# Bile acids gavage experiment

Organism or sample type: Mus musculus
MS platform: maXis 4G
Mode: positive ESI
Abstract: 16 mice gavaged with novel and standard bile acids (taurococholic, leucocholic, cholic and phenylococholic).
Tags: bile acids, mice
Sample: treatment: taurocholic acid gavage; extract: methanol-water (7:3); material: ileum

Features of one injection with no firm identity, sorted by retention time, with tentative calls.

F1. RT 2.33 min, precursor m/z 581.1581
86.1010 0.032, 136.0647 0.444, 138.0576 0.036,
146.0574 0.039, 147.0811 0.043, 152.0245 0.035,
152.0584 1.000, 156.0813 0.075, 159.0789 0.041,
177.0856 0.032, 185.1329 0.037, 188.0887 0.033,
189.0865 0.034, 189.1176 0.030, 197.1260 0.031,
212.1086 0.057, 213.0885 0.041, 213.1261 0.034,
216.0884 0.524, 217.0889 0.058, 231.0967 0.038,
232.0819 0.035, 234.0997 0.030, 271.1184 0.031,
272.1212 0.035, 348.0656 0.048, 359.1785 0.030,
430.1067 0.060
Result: Tentative composition C20H26N10O9P+. Class: Purine nucleotides. (p = 0.61).
Peak assignments: 147.0811 C10H11O+ | 156.0813 C11H10N+
Structure candidates for C20H25N10O9P [M+H]+, most likely first: 23% Nc1nc2c(ncn2C2CC(O)C(COP(=O)(O)OC3CC(n4cnc5c(N)ncnc54)OC3CO)O2)c(=O)[nH]1 | 9% Nc1ncc2ncn(C3CC(OP(=O)(O)OCC4OC(n5cnc6c(=O)[nH]c(N)nc65)CC4O)C(CO)O3)c2n1 | 5% Nc1nc2c(ncn2C2CC(OP(=O)(O)OCC3OC(n4cnc5c(N)ncnc54)CC3O)C(CO)O2)c(=O)[nH]1 | 5% Nc1nc2c(ncn2C2OC(CO)CC2OP(=O)(O)OCC2OC(n3cnc4c(N)ncnc43)CC2O)c(=O)[nH]1 | 4% Nc1nc2c(ncn2C2OC(CO)C(O)C2P(=O)(O)OCC2CC(O)C(n3cnc4c(N)ncnc43)O2)c(=O)[nH]1 | 54% not listed

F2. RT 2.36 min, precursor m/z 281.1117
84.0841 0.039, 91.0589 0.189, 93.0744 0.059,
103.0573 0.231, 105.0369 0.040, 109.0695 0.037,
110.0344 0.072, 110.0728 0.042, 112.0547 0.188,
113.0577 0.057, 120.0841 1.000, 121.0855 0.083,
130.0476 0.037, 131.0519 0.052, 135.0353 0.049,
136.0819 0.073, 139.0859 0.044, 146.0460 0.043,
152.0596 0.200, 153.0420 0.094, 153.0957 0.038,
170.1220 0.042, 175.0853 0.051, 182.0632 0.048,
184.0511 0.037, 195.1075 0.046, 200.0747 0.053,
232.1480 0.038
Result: Ion C13H17N2O5+, likely [M+H]+ of C13H16N2O5; structure open. Some main peaks are unassigned, so the spectrum may be mixed.

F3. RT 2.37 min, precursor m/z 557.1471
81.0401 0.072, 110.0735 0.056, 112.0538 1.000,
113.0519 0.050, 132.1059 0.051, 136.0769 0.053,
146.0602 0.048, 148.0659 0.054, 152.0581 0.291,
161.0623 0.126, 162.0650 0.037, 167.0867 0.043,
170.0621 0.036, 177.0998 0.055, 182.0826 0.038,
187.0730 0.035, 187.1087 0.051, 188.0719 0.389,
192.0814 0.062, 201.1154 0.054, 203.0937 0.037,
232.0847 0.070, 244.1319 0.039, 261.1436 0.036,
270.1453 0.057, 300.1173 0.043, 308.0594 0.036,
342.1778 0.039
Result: Tentative composition C19H26N8O10P+. Some main peaks are unassigned, so the spectrum may be mixed.

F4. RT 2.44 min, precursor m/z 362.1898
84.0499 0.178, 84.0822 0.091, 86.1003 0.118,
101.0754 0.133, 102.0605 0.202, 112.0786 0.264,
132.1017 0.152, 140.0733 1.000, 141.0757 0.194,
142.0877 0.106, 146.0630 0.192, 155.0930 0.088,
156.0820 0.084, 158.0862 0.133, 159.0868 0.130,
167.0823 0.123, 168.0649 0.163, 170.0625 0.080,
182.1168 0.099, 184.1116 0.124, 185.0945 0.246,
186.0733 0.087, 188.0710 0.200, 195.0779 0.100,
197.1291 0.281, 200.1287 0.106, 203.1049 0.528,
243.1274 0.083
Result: Tentative composition C15H28N3O7+. Some main peaks are unassigned, so the spectrum may be mixed.

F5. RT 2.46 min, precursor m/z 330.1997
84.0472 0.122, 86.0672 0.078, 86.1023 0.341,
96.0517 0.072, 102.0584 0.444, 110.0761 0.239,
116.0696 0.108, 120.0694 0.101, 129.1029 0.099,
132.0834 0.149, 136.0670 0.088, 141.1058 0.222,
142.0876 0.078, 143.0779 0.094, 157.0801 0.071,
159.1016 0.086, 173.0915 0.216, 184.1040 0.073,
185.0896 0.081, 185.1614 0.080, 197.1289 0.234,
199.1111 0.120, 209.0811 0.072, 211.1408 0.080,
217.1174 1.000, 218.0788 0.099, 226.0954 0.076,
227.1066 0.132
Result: Tentative composition C15H28N3O5+. This scan alone may not settle the call.

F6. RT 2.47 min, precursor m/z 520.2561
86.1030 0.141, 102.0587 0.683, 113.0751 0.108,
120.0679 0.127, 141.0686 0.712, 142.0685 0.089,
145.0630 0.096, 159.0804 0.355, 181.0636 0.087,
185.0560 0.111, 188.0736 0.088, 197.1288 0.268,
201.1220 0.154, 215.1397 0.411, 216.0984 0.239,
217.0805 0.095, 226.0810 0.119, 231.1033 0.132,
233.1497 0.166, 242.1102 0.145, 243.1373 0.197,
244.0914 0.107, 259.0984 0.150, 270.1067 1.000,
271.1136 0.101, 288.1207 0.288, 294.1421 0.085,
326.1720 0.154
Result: Ion C21H38N5O10+, likely [M+H]+ of C21H37N5O10; structure open. This scan alone may not settle the call. (p = 0.77).
Peak assignments: 120.0679 C7H8N2+• | 159.0804 C11H11O+ | 185.0560 C7H9N2O4+ | 197.1288 C10H17N2O2+ | 215.1397 C10H19N2O3+ | 216.0984 C8H14N3O4+ | 231.1033 C14H15O3+ | 233.1497 C10H21N2O4+ | 242.1102 C5H16N5O6+ | 243.1373 C14H17N3O+• | 288.1207 C11H18N3O6+ | 294.1421 C9H20N5O6+ | 326.1720 C15H24N3O5+

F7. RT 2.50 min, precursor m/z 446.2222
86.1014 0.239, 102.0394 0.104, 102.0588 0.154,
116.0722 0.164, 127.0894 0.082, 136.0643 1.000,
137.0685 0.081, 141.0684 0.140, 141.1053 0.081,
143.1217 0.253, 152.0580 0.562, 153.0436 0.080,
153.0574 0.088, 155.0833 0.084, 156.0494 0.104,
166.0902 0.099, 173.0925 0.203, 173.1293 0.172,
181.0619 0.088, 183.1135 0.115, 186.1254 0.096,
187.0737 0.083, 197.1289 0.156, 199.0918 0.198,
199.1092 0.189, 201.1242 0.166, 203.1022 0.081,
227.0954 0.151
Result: Small ions: 173.1293 C8H17N2O2+, 173.0925 C7H13N2O3+.

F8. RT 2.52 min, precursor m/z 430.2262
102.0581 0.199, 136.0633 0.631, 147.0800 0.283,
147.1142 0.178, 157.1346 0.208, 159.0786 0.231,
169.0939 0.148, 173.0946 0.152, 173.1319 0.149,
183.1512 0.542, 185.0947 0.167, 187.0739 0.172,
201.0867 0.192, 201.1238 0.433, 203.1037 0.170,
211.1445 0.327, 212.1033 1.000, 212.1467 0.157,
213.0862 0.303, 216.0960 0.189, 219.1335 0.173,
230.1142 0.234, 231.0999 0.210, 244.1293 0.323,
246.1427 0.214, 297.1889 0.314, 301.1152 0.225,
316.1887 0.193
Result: Small ions: 157.1346 C8H17N2O+.

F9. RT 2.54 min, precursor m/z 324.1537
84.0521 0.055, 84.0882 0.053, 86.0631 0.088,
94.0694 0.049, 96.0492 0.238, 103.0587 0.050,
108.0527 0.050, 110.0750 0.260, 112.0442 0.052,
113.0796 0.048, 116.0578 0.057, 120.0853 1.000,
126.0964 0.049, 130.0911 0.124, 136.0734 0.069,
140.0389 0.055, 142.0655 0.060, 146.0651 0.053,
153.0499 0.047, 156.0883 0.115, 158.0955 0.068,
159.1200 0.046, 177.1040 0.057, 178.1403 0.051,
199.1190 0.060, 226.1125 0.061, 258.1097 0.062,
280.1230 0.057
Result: Ion formula C15H22N3O5+; adduct and structure open. This scan alone may not settle the call.

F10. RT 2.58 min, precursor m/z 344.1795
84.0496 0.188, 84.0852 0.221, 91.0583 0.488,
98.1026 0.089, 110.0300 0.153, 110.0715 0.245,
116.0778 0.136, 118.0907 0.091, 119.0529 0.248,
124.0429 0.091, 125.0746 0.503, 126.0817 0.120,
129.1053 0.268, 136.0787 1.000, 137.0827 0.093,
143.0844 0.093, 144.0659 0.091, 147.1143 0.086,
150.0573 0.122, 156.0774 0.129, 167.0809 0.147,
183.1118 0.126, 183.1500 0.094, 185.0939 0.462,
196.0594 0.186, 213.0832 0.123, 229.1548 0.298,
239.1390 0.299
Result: Tentative composition C15H26N3O6+. Another ion of the same compound would help confirm this. Some main peaks are unassigned, so the spectrum may be mixed.

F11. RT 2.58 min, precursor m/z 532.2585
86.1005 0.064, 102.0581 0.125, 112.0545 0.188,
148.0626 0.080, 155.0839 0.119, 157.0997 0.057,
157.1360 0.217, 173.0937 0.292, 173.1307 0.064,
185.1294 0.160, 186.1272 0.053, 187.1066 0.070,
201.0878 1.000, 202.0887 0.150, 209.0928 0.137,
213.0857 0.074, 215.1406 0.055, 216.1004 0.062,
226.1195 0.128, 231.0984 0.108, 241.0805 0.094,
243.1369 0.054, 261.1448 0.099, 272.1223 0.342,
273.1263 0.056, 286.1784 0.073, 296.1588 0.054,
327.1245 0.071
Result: Tentative composition C22H38N5O10+. (p = 0.55).
Peak assignments: 148.0626 C6H6N5+ | 185.1294 C9H17N2O2+ | 201.0878 C8H13N2O4+ | 209.0928 C10H13N2O3+ | 215.1406 C10H19N2O3+ | 226.1195 C10H16N3O3+ | 231.0984 C9H15N2O5+ | 261.1448 C11H21N2O5+ | 327.1245 C19H19O5+
Structure candidates for C22H37N5O10 [M+H]+, most likely first: 7% CCC(C)C(N)C(=O)NC(C)C(=O)NC(CCC(=O)O)C(=O)NC(CCC(=O)O)C(=O)NC(C)C(=O)O | 6% CCC(C)C(NC(=O)C(C)N)C(=O)NC(CCC(=O)O)C(=O)NC(C(=O)NC(C=O)CC(=O)O)C(C)O | 5% CC(C)CC(N)C(=O)NC(CCC(=O)O)C(=O)NC(CCC(=O)O)C(=O)NC(C)C(=O)NC(C)C(=O)O (in silico) | 3% CCCC(=O)NC(C)C(=O)NC(CCC(=O)NC(CCCC(N)C(=O)O)C(=O)NC(C)C(=O)O)C(=O)O | 3% CC(C)CC(NC(=O)C(C)NC(=O)C(CCC(=O)O)NC(=O)C(CCC(=O)O)NC(=O)C(C)N)C(=O)O (in silico) | 76% not listed

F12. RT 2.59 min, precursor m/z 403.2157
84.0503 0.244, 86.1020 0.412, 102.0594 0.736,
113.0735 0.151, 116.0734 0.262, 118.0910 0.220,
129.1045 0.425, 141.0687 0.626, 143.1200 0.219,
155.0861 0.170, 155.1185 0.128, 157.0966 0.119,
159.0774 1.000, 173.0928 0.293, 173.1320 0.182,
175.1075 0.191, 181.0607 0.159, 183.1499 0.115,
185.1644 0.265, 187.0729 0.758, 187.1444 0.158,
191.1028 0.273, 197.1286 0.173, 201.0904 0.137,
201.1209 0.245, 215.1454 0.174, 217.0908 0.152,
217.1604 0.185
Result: Tentative composition C17H31N4O7+.

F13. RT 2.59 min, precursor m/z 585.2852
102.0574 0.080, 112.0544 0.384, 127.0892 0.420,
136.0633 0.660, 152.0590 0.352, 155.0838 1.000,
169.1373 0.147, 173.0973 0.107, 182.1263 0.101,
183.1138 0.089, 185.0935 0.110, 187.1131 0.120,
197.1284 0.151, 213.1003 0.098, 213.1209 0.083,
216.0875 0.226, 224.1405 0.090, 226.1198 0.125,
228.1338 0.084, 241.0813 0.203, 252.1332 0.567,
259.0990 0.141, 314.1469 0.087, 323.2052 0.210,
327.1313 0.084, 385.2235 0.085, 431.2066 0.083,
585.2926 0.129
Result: Tentative composition C25H41N6O10+. This scan alone may not settle the call. (p = 0.71).
Peak assignments: 136.0633 C7H8N2O+• | 152.0590 C7H8N2O2+• | 173.0973 C12H13O+ | 183.1138 C9H15N2O2+ | 185.0935 C8H13N2O3+ | 187.1131 C13H15O+ | 197.1284 C10H17N2O2+ | 213.1209 C5H17N4O5+ | 216.0875 C9H14NO5+ | 224.1405 C11H18N3O2+ | 226.1198 C10H16N3O3+ | 241.0813 C8H11N5O4+• | 259.0990 C16H11N4+ | 323.2052 C11H27N6O5+ | 327.1313 C13H19N4O6+ | 585.2926 precursor
Structure candidates for C25H40N6O10 [M+H]+, most likely first: 12% CC(C)C(NC(=O)C1CCCN1C(=O)C1CCCN1C(=O)CN)C(=O)NC(CO)C(=O)NC(CCC(=O)O)C(=O)O (in silico) | 88% not listed

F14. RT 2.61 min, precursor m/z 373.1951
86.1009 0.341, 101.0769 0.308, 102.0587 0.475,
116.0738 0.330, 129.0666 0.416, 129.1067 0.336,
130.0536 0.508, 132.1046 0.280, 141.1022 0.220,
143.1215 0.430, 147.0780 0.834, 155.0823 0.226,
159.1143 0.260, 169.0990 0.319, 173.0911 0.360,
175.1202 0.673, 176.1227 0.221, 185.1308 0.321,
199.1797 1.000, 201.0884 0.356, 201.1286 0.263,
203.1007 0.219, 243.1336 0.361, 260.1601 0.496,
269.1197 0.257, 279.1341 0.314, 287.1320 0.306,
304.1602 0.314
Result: Small ions: 155.0823 C7H11N2O2+, 129.0666 C5H9N2O2+.

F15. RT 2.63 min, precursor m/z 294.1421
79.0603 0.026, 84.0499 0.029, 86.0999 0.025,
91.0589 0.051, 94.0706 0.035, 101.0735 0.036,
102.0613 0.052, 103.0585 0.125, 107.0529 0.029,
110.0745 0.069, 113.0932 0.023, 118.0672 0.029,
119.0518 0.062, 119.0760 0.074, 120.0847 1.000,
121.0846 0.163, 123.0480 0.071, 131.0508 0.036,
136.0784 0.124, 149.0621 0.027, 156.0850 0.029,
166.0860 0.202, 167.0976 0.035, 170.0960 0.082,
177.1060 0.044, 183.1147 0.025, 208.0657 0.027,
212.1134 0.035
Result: Ion formula C14H20N3O4+; adduct and structure open. This scan alone may not settle the call. Some main peaks are unassigned, so the spectrum may be mixed.

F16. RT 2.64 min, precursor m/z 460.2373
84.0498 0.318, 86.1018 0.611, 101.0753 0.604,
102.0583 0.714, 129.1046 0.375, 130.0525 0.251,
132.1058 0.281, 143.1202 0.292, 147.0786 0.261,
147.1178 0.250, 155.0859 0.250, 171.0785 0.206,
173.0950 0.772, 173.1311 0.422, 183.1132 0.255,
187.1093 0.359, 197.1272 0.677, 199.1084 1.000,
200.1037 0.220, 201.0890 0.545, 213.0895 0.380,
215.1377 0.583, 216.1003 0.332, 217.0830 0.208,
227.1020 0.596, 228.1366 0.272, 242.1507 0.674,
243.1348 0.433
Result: Tentative composition C19H34N5O8+. This scan alone may not settle the call. (p = 0.74).
Peak assignments: 130.0525 C8H6N2+• | 147.1178 C11H15+ | 155.0859 C12H11+ | 173.0950 C10H11N3+• | 183.1132 C9H15N2O2+ | 187.1093 C8H15N2O3+ | 197.1272 C8H15N5O+• | 199.1084 C9H15N2O3+ | 200.1037 C8H14N3O3+ | 213.0895 C12H11N3O+• | 217.0830 C8H13N2O5+ | 227.1020 C8H13N5O3+• | 242.1507 C11H20N3O3+ | 243.1348 C11H19N2O4+

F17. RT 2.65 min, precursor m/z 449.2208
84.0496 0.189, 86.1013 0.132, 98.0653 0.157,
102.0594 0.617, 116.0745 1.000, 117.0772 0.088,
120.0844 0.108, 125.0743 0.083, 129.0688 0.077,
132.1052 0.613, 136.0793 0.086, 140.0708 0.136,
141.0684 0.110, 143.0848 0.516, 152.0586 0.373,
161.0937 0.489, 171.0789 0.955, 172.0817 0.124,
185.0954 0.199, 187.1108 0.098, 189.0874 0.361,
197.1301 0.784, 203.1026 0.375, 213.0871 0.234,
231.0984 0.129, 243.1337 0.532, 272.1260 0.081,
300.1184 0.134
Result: Ion C18H33N4O9+, likely [M+H]+ of C18H32N4O9; structure open.

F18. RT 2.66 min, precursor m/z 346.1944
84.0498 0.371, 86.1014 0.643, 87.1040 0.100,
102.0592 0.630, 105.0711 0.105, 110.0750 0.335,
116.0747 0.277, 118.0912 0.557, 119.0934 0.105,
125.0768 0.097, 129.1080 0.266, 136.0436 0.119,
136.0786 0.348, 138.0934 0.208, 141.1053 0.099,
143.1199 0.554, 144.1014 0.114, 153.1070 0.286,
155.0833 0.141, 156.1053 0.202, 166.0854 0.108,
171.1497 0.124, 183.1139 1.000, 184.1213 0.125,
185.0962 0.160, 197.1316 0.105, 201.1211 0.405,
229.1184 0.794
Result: Tentative composition C15H28N3O6+. This scan alone may not settle the call. Some main peaks are unassigned, so the spectrum may be mixed.

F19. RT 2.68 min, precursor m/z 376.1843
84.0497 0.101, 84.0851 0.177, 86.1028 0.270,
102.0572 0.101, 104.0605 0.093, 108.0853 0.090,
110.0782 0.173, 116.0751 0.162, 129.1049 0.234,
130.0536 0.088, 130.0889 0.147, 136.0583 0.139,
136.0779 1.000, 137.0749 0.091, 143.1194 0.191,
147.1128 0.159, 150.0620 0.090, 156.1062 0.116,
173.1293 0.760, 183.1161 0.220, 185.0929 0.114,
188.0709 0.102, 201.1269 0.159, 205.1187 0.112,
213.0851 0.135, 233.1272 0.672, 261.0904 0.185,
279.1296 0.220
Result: Tentative composition C19H26N3O5+. Some main peaks are unassigned, so the spectrum may be mixed.
